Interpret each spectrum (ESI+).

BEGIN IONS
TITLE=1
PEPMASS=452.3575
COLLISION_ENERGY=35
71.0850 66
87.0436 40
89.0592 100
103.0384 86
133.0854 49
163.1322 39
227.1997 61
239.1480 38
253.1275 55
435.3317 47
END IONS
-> Best ion formula, uncertain: C23H50NO7+. Observed at 123 s.
Fragment ions: 71.0850: C5H11+; 87.0436: C4H7O2+; 89.0592: C4H9O2+; 103.0384: C4H7O3+; 133.0854: C6H13O3+; 163.1322: C8H19O3+; 227.1997: C14H27O2+; 239.1480: C10H23O6+; 253.1275: C10H21O7+
Ranked candidates for C23H46O7 [M+NH4]+: CCCCCCCCCCCCCOC(=O)COCCOCCOCCOCCO (23%); CCCCCCCCCCCCCOCCOCCOCCOCCOCC(=O)O (8%); not listed (69%)

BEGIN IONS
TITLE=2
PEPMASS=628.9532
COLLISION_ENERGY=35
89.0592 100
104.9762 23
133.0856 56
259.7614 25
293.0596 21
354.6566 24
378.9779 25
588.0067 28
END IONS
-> Likely multiply charged ion. Another ion of the same compound would help confirm this. Observed at 123 s.

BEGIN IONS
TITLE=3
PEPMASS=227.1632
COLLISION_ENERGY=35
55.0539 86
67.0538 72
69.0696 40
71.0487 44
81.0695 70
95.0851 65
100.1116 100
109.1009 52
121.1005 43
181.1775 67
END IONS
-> Ion C13H23O3+, likely [M+H]+ of C13H22O3; structure open. Observed at 124 s.
Fragment ions: 55.0539: C4H7+; 67.0538: C5H7+; 69.0696: C5H9+; 71.0487: C4H7O+; 81.0695: C6H9+; 95.0851: C7H11+; 109.1009: C8H13+; 121.1005: C9H13+

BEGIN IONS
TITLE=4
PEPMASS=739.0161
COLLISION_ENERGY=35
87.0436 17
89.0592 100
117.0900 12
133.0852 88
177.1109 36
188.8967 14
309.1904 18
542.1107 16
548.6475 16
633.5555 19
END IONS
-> Unassigned. Observed at 124 s.

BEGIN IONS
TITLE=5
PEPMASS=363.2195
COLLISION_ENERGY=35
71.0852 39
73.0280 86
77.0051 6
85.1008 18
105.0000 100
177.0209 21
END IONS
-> Best ion formula, uncertain: C18H35O5S+. Observed at 124 s.
Fragment ions: 71.0852: C5H11+; 73.0280: C3H5O2+; 77.0051: C2H5OS+; 85.1008: C6H13+; 105.0000: C3H5O2S+; 177.0209: C6H9O4S+
Ranked candidates for C18H34O5S [M+H]+: CCCCCCCCCCCCOC(=O)CCS(=O)CCC(=O)O (in silico) (17%); not listed (83%)

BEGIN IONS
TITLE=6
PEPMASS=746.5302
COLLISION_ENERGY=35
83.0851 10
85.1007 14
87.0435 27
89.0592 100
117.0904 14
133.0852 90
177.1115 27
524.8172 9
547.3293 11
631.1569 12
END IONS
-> Tentative formulas, best first: C40H77NO9P+, score 0.77. If right, neutral C40H76NO9P, [M+H]+. Under C40H77NO9P+: fragments: 117.0904 C6H13O2+, 87.0435 C4H7O2+, 85.1007 C6H13+, 83.0851 C6H11+. Observed at 125 s.

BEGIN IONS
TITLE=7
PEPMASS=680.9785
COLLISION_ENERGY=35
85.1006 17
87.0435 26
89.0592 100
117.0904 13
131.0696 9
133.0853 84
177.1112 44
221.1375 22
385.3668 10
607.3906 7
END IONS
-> No confident match or formula. The spectrum may be mixed. Observed at 125 s.

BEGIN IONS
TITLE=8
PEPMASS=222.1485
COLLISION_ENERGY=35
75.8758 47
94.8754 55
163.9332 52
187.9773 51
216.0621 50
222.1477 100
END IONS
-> Best ion formula, uncertain: C13H20NO2+. Some main peaks are unassigned, so the spectrum may be mixed. Observed at 126 s.

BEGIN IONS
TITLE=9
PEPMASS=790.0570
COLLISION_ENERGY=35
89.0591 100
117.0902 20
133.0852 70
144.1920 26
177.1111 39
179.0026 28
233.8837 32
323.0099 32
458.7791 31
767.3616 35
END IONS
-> Not annotated. Observed at 126 s.

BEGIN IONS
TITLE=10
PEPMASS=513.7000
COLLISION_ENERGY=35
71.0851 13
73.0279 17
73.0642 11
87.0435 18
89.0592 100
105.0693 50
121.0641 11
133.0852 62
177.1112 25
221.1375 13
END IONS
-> Unknown. The spectrum may be mixed. Observed at 127 s.

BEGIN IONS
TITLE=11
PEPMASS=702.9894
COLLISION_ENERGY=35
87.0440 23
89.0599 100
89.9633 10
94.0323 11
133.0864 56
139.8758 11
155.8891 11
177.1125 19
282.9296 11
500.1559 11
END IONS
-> Not annotated. The spectrum may be mixed. Observed at 127 s.

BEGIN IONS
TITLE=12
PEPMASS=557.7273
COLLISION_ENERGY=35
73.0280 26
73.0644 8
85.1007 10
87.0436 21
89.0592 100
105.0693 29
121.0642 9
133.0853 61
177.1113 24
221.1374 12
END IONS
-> Not annotated. The spectrum may be mixed. Observed at 128 s.

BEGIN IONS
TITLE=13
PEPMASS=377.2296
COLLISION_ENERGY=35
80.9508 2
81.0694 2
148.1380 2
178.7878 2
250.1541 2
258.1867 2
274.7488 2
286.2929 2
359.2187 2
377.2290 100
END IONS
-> Ion formula C20H34NaO5+; adduct and structure open. Another ion of the same compound would help confirm this. Observed at 129 s.

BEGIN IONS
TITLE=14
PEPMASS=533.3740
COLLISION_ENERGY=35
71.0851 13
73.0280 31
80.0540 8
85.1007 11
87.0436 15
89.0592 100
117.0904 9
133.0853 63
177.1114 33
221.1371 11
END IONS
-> No confident match or formula. The spectrum may be mixed. Observed at 129 s.

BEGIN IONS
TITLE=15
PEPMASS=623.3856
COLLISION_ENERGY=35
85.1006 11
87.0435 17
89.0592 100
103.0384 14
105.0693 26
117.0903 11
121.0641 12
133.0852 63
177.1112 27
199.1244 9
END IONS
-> Not annotated. The spectrum may be mixed. Observed at 130 s.

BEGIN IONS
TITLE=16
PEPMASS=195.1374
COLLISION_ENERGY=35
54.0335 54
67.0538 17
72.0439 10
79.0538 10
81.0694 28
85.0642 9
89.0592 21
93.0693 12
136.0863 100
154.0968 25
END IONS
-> Ion C12H19O2+, likely [M+H]+ of C12H18O2; structure open. Some main peaks are unassigned, so the spectrum may be mixed. Observed at 130 s.

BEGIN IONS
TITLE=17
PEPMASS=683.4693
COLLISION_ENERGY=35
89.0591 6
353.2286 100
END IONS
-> Best ion formula, uncertain: C36H68NaO10+. Observed at 130 s.
Fragment ions: 353.2286: C18H34NaO5+

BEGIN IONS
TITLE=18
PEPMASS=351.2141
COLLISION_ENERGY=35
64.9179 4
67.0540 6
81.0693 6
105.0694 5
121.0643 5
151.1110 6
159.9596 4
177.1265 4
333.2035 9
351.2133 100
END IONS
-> Best ion formula, uncertain: C20H31O5+. A better scan would help confirm this. Observed at 131 s.
Fragment ions: 67.0540: C5H7+; 81.0693: C6H9+; 105.0694: C8H9+; 121.0643: C8H9O+; 151.1110: C10H15O+; 177.1265: C12H17O+; 333.2035: C20H29O4+ (H2O lost); 351.2133: C20H31O5+ precursor

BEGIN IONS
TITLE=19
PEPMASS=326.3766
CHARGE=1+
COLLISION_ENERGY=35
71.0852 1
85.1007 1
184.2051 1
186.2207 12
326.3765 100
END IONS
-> Tentatively Didecyl-dimethylammonium, CCCCCCCCCC[N+](C)(C)CCCCCCCCCC or a related isomer (C22H48N, [M]+). Observed at 131 s.
Fragment ions: 71.0852: C5H11+; 85.1007: C6H13+; 184.2051: C12H26N+; 186.2207: C12H28N+; 326.3765: C22H48N+ precursor
Ranked candidates for C22H48N [M]+: Didecyl-dimethylammonium, CCCCCCCCCC[N+](C)(C)CCCCCCCCCC (60%); not listed (40%)

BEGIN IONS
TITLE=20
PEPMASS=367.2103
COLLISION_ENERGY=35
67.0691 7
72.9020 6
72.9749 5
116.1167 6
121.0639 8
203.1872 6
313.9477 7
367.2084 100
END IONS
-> Best ion formula, uncertain: C20H31O6+. A better scan would help confirm this. Observed at 131 s.

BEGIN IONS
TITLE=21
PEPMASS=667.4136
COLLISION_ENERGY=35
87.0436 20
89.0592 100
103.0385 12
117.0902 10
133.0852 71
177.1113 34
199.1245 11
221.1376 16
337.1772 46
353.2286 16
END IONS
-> Unknown. Observed at 132 s.

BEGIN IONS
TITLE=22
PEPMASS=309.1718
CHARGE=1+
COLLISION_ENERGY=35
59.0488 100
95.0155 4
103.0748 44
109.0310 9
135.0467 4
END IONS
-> Tentative formulas, best first: C14H29O5S+, score 0.44. Observed at 132 s.

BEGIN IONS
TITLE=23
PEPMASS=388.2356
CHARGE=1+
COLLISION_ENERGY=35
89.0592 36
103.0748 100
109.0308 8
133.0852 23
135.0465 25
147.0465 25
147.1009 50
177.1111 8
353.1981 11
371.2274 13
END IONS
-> Precursor loses H2O + NH3 to 353.1981. Observed at 133 s.

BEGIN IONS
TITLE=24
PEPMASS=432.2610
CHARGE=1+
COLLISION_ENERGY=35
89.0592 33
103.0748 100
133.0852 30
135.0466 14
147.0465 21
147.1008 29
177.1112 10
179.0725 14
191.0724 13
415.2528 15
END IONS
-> Unassigned. Observed at 134 s.

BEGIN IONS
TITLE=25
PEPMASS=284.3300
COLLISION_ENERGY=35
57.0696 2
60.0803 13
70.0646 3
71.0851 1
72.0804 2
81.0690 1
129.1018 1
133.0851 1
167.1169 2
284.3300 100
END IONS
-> Tentatively cetrimonium, CCCCCCCCCCCCCCCC[N+](C)(C)C or a related isomer (C19H42N, [M]+). Observed at 134 s.
Fragment ions: 57.0696: C4H9+; 60.0803: C3H10N+; 71.0851: C5H11+; 72.0804: C4H10N+; 284.3300: C19H42N+ precursor
Ranked candidates for C19H42N [M]+: cetrimonium, CCCCCCCCCCCCCCCC[N+](C)(C)C (54%); trimethyl(4,8,12-trimethyltridecyl)azanium, CC(C)CCCC(C)CCCC(C)CCC[N+](C)(C)C (8%); not listed (38%)

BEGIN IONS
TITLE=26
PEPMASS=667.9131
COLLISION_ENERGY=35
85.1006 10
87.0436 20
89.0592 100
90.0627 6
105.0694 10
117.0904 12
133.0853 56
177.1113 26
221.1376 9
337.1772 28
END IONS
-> Unknown. Observed at 134 s.

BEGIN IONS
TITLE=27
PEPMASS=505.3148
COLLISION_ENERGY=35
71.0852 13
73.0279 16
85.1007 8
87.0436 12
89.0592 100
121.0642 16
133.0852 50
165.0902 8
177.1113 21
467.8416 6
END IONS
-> Tentative formulas, best first: C29H45O7+, score 0.80. If right, neutral C29H44O7, [M+H]+. Under C29H45O7+: fragments: 165.0902 C10H13O2+, 121.0642 C8H9O+, 87.0436 C4H7O2+, 85.1007 C6H13+, 73.0279 C3H5O2+, 71.0852 C5H11+. Observed at 134 s.

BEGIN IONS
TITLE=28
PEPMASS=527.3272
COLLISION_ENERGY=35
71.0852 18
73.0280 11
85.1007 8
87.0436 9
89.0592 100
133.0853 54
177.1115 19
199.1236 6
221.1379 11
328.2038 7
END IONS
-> No confident match or formula. Observed at 136 s.

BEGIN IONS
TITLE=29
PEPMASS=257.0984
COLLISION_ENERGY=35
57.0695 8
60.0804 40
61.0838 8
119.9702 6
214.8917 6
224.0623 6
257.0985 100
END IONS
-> Unassigned. Observed at 136 s.

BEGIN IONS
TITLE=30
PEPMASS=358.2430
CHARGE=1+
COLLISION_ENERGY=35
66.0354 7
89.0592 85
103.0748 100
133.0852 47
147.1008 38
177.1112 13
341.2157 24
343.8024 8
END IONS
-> [M+NH4]+ of C15H32O8, probably COCCOCCOCCOCCOCCOCCOCCO. Observed at 137 s.
Fragment ions: 89.0592: C4H9O2+; 103.0748: C5H11O2+ from *CCOCCOC; 133.0852: C6H13O3+; 147.1008: C7H15O3+ from *CCOCCOCCOC; 177.1112: C8H17O4+; 341.2157: C15H33O8+ (NH3 lost)
Ranked candidates for C15H32O8 [M+NH4]+: COCCOCCOCCOCCOCCOCCOCCO (76%); not listed (24%)

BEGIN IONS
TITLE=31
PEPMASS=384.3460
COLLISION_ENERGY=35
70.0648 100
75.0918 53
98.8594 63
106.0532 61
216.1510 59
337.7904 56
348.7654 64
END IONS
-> Ion C23H46NO3+, likely [M+H]+ of C23H45NO3; structure open. Some main peaks are unassigned, so the spectrum may be mixed. Observed at 138 s.

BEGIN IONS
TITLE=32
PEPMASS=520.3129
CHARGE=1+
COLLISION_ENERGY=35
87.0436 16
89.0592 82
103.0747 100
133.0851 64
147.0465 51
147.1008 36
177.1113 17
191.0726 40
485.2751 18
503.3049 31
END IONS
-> Precursor loses H2O + NH3 to 485.2751. Observed at 139 s.

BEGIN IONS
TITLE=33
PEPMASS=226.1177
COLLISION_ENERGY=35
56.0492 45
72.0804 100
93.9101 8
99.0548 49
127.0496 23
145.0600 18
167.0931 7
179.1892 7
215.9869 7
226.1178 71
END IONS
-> Best ion formula, uncertain: C10H16N3O3+. Observed at 139 s.
Fragment ions: 56.0492: C3H6N+; 72.0804: C4H10N+; 99.0548: C4H7N2O+; 127.0496: C5H7N2O2+ (C5H9NO lost); 145.0600: C5H9N2O3+ (C5H7N lost); 226.1178: C10H16N3O3+ precursor
Ranked candidates for C10H15N3O3 [M+H]+: 5-ethyl-5-pyrrolidin-1-yl-1,3-diazinane-2,4,6-trione, CCC1(N2CCCC2)C(=O)NC(=O)NC1=O (11%); not listed (89%)

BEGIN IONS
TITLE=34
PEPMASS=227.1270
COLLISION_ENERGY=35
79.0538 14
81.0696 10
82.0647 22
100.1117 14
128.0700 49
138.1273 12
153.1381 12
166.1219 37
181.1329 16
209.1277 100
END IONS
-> Best ion formula, uncertain: C12H19O4+. A better scan would help confirm this. Some main peaks are unassigned, so the spectrum may be mixed. The spectrum may be mixed. Observed at 142 s.

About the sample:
Species: Homo sapiens
Instrument: Obitrap ID-X Tribrid
Method: HILIC, positive ESI, metabolomics
Material: tibial bone
Decomposition stage: Fresh
Time: 2-10 days (fresh, pre-placement)
Clinical group: deceased body donor
Data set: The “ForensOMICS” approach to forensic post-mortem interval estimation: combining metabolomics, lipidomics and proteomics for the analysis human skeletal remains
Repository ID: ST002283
